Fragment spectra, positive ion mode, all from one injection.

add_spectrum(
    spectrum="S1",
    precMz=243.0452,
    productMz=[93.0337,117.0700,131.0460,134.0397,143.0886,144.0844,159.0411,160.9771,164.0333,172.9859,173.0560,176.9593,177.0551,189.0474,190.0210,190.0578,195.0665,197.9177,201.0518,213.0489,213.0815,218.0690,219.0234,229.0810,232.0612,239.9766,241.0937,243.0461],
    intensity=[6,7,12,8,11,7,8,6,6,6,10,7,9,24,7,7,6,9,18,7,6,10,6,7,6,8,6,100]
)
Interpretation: No confident match or formula. It comes off at 43 s.

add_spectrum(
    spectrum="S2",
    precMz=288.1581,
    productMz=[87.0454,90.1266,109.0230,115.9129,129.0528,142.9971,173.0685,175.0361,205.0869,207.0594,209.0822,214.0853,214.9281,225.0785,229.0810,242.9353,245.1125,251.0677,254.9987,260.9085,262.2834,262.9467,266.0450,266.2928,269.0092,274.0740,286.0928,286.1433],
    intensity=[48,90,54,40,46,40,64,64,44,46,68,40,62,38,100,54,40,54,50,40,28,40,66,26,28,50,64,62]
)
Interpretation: Low-mass fragments fit 87.0454 C4H7O2+. It comes off at 62 s.

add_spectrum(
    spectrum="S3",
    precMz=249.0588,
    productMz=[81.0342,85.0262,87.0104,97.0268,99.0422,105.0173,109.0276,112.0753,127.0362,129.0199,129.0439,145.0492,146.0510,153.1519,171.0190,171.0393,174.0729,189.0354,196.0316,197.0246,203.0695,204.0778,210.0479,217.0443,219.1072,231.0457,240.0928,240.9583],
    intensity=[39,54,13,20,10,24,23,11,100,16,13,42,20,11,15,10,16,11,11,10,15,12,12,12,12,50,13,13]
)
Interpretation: Tentative composition C9H13O8+. This scan alone may not settle the call. Some main peaks are unassigned, so the spectrum may be mixed. It comes off at 79 s.

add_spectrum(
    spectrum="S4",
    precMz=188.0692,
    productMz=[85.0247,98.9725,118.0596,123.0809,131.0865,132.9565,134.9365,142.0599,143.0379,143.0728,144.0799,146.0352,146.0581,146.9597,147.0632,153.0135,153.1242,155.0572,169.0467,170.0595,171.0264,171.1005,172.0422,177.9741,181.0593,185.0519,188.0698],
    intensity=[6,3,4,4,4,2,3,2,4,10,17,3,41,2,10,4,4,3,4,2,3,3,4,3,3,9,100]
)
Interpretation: Mass differences fit C2H2O to 146.0581, CO2 to 144.0799. Ion formula C11H10NO2+; adduct and structure open. This scan alone may not settle the call. It comes off at 79 s.

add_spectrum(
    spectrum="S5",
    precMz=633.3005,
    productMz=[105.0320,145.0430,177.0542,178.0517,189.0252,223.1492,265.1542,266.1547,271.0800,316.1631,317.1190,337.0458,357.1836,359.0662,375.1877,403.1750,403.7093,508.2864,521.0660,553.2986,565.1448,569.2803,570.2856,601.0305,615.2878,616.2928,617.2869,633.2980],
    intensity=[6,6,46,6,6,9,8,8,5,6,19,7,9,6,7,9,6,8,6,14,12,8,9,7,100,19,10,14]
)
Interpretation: Mass differences fit H2O to 615.2878. Tentative formulas, best first: C32H45N2O11+, score 0.25. It comes off at 92 s.

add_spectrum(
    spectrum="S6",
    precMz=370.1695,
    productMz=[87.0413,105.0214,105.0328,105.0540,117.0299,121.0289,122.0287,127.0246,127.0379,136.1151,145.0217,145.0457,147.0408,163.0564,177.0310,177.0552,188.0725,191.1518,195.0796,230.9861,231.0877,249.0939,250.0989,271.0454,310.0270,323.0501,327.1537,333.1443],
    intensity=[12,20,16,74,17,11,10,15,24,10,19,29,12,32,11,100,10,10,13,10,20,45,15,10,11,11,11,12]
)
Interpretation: Low-mass fragments fit 105.0540 C4H9O3+. It comes off at 95 s.

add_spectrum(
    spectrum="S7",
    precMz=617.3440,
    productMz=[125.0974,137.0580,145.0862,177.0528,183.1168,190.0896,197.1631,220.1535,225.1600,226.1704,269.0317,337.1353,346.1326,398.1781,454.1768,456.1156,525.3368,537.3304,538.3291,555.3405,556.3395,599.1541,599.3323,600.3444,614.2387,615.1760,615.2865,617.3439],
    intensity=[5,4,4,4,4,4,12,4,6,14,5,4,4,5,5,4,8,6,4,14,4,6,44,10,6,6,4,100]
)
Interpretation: Mass differences fit H2O to 599.3323. Low-mass fragments fit 125.0974 C8H13O+. Tentative formulas, best first: C33H49N2O9+, score 0.25. It comes off at 99 s.

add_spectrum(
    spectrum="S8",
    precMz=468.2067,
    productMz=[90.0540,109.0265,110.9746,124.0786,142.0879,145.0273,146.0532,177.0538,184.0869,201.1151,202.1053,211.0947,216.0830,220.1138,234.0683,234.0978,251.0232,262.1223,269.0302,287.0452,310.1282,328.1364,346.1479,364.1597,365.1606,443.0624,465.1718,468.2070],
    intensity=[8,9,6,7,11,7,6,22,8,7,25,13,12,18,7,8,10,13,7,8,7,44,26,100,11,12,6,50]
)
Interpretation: Low-mass fragments fit 90.0540 C3H8NO2+. It comes off at 103 s.

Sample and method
Source: Citrus sinensis
Instrument: maXis 4G
Preparation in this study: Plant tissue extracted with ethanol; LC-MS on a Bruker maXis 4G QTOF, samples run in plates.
Run details: genotype: rootstock: Swingle; strain: Valencia; material: Leaf; hlb disease rating: 3
Dataset: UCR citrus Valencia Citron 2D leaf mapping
